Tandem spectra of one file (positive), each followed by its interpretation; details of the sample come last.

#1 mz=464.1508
464.151 0.840 [C23H28Cl2N3O3+ precursor],
462.155 0.029,
329.149 0.026,
305.075 0.039,
304.089 0.079,
303.085 0.589,
302.090 0.212,
301.088 1.000 [C14H19Cl2N2O+],
293.141 0.028,
291.116 0.028,
287.093 0.028,
279.121 0.032,
266.101 0.045,
262.106 0.025,
261.162 0.027,
261.039 0.045,
259.039 0.062 [C11H13Cl2N2O+],
243.048 0.054 [C11H13Cl2N2+],
219.121 0.082,
218.118 0.221 [C13H16NO2+],
203.999 0.027,
188.070 0.028,
187.087 0.029,
183.066 0.028,
177.075 0.086,
176.071 0.579 [C10H10NO2+],
174.068 0.030,
169.086 0.034,
169.026 0.025,
168.102 0.032,
165.076 0.027,
164.072 0.083 [C9H10NO2+],
123.083 0.044,
123.046 0.035,
98.097 0.139 [C6H12N+],
97.066 0.042 [C6H9O+]
Assignment: Tentatively O=C1CCc2ccc(OCCCCN3CCN(c4ccc(O)c(Cl)c4Cl)CC3)cc2N1 (C23H27Cl2N3O3, [M+H]+). Elutes at 4.8 min.
Candidates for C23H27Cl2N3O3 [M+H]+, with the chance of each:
- O=C1CCc2ccc(OCCCCN3CCN(c4ccc(O)c(Cl)c4Cl)CC3)cc2N1: 0.57
- O=C1CCc2ccc(OCCCCN3CC[N+]([O-])(c4cccc(Cl)c4Cl)CC3)cc2N1: 0.06
- O=C1CCc2ccc(OCCCC[N+]3([O-])CCN(c4cccc(Cl)c4Cl)CC3)cc2N1: 0.05
- other: 0.32

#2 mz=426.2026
426.202 0.567 [C23H28N3O5+ precursor],
408.193 0.038,
399.212 0.035,
398.207 0.196 [C22H28N3O4+ (CO lost)],
317.168 0.030,
316.165 0.167 [C17H22N3O3+],
305.113 0.138 [C15H17N2O5+],
298.155 0.093 [C17H20N3O2+],
288.172 0.039,
286.155 0.029,
277.119 0.094 [C14H17N2O4+],
274.156 0.062 [C15H20N3O2+],
273.142 0.083,
272.140 0.354 [C15H18N3O2+],
261.125 0.135 [C14H17N2O3+],
257.117 0.041 [C16H17O3+],
256.110 0.038,
251.138 0.201 [C13H19N2O3+],
250.130 0.345,
249.124 1.000 [C13H17N2O3+],
243.114 0.029,
232.120 0.034,
231.114 0.100 [C13H15N2O2+],
220.099 0.075 [C12H14NO3+],
207.094 0.043 [C14H11N2+],
153.067 0.043 [C7H9N2O2+],
149.062 0.096 [C9H9O2+],
148.075 0.034,
140.096 0.036,
139.088 0.063 [C7H11N2O+],
132.082 0.047 [C9H10N+],
125.073 0.030,
123.093 0.037,
113.072 0.304 [C5H9N2O+],
111.093 0.043 [C6H11N2+],
97.077 0.284 [C5H9N2+]
Assignment: Ion formula probably C23H28N3O5+. Elutes at 4.9 min.

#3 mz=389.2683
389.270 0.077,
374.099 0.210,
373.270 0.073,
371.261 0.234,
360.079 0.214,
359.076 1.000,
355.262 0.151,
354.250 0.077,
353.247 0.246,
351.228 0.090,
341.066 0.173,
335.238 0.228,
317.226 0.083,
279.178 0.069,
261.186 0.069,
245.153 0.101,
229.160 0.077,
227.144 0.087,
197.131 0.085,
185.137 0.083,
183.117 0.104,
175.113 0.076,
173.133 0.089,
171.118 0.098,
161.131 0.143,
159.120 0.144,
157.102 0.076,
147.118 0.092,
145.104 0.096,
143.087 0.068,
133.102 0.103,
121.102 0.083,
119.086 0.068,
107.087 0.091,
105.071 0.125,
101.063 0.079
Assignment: Ion formula probably C24H37O4+. Elutes at 5.2 min.

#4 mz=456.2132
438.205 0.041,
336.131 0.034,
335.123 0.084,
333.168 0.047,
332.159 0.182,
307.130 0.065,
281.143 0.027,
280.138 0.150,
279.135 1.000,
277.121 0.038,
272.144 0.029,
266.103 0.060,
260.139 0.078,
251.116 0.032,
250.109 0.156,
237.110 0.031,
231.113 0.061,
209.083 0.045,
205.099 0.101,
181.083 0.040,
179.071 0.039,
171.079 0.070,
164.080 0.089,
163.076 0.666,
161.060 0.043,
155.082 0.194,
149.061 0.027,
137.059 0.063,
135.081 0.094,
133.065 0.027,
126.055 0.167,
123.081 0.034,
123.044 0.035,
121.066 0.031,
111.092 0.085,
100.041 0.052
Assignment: Formula candidates: C24H30N3O6+ 0.76. The first would be C24H29N3O6 as [M+H]+. Under C24H30N3O6+: fragment formulas: 438.205 C24H28N3O5+, 335.123 C16H19N2O6+, 332.159 C17H22N3O4+, 307.130 C15H19N2O5+, 279.135 C14H19N2O4+, 266.103 C13H16NO5+, 260.139 C14H18N3O2+, 250.109 C13H16NO4+, 231.113 C13H15N2O2+, 205.099 C11H13N2O2+, 181.083 C5H13N2O5+, 163.076 C10H11O2+, 161.060 C10H9O2+, 155.082 C7H11N2O2+, 135.081 C9H11O+, 126.055 C6H8NO2+, 111.092 C6H11N2+. Elutes at 4.8 min.

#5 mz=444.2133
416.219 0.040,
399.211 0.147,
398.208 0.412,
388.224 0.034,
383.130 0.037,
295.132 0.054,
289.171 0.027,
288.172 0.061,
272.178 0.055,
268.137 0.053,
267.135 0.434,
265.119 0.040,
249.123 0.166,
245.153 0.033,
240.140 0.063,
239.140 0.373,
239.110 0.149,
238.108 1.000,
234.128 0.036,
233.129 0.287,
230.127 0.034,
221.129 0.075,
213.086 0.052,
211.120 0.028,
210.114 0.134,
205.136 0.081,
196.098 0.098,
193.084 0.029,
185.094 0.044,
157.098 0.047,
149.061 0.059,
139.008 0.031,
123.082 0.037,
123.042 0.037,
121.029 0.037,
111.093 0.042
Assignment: Losses from the precursor: CH2O2 to 398.208. Formula candidates: C23H30N3O6+ 0.67. The first would be C23H29N3O6 as [M+H]+. Under C23H30N3O6+: main product ions: 416.219 C22H30N3O5+, 398.208 C22H28N3O4+, 288.172 C16H22N3O2+, 272.178 C16H22N3O+, 267.135 C13H19N2O4+, 249.123 C13H17N2O3+, 240.140 C16H18NO+, 239.140 C12H19N2O3+, 238.108 C12H16NO4+, 233.129 C13H17N2O2+, 221.129 C12H17N2O2+, 213.086 C9H13N2O4+, 210.114 C11H16NO3+, 205.136 C12H17N2O+, 196.098 C10H14NO3+, 185.094 C8H13N2O3+, 157.098 C7H13N2O2+, 149.061 C9H9O2+, 111.093 C6H11N2+. Elutes at 4.7 min.

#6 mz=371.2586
371.259 0.109 [C24H35O3+ precursor],
360.088 0.071,
354.253 0.128,
353.248 0.435 [C24H33O2+ (H2O lost)],
345.060 1.000,
335.238 0.096 [C24H31O+ (2 H2O lost)],
330.039 0.083,
327.050 0.099,
311.200 0.118 [C21H27O2+ (C3H8O lost)],
308.245 0.068,
307.242 0.220 [C23H31+ (CH2O2 + H2O lost)],
299.058 0.053,
259.171 0.054 [C17H23O2+],
243.140 0.082 [C16H19O2+],
229.159 0.057 [C16H21O+],
225.164 0.090 [C17H21+],
213.163 0.087 [C16H21+],
211.148 0.141 [C16H19+],
209.139 0.057,
209.079 0.070,
199.150 0.055 [C15H19+],
197.133 0.263 [C15H17+],
183.118 0.104 [C14H15+],
183.063 0.061,
171.119 0.103 [C13H15+],
169.101 0.127 [C13H13+],
160.121 0.052,
159.117 0.119 [C12H15+],
157.103 0.080 [C12H13+],
155.086 0.064 [C12H11+],
147.118 0.090 [C11H15+],
145.103 0.133 [C11H13+],
143.087 0.071 [C11H11+],
123.081 0.085,
107.085 0.059 [C8H11+],
105.070 0.062 [C8H9+]
Assignment: Composition C24H35O3+; not identified further. Possibly formed in the source. Elutes at 4.9 min.

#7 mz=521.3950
521.395 0.765 [C30H53N2O5+ precursor],
505.389 0.097,
504.386 0.502,
503.381 1.000,
487.379 0.070,
486.376 0.315,
485.373 0.697 [C30H49N2O3+ (2 H2O lost)],
468.357 0.078,
467.356 0.050,
339.267 0.205 [C19H35N2O3+],
323.145 0.059,
321.258 0.128,
309.137 0.052,
265.109 0.059 [C14H17O5+],
229.159 0.055 [C16H21O+],
215.178 0.057 [C11H23N2O2+],
213.162 0.080 [C11H21N2O2+],
211.147 0.061 [C11H19N2O2+],
209.079 0.091,
201.164 0.056 [C15H21+],
184.073 0.147,
181.085 0.125,
177.131 0.065,
175.148 0.066 [C13H19+],
159.117 0.080 [C12H15+],
149.134 0.080 [C11H17+],
147.113 0.449 [C6H15N2O2+],
139.075 0.064 [C8H11O2+],
130.087 0.243 [C6H12NO2+],
129.103 0.287 [C6H13N2O+],
128.072 0.052 [C6H10NO2+],
123.079 0.095,
123.044 0.078,
119.085 0.053 [C9H11+],
97.065 0.055 [C6H9O+],
84.082 0.124 [C5H10N+]
Assignment: Composition C30H53N2O5+; not identified further. Elutes at 5.2 min.

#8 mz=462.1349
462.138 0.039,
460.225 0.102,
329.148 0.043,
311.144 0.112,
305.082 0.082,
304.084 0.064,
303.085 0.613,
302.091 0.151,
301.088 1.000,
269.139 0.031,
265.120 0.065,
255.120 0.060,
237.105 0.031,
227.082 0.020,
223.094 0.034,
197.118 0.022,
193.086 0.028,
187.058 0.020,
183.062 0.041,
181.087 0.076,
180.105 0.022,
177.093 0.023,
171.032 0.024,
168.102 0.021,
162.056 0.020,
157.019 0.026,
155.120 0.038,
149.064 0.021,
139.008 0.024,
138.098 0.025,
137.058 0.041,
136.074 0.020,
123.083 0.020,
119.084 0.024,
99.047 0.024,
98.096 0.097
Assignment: Small ions: 98.096 C6H12N+. Formula candidates: C17H24N3O12+ 0.19. Elutes at 4.6 min.

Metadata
Study organism: Homo sapiens
Mass spectrometer: maXis
Study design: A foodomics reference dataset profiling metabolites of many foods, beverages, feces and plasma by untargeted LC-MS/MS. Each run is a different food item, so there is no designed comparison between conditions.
Extract: ethanol
Method: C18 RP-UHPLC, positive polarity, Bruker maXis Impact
Study: CIAO C18-LC-MS/MS Positive Polarity
Tags: fecal, plasma, food
MassIVE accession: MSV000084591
